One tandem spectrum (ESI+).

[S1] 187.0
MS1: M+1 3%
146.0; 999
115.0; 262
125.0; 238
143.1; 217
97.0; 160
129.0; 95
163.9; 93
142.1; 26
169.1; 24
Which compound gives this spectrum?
Likely inorganic or metal-containing ion. A better scan would help confirm this. Estimated probability 0.78. Retention 2002 s. Energy setting: 35.

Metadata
Listed for the study as a whole: Physcomitrium patens, blank sample
Instrument: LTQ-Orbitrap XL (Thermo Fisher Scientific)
This injection: tissue: gametophore; strain: Gransden; treatment: control; organism: Physcomitrium patens
Study: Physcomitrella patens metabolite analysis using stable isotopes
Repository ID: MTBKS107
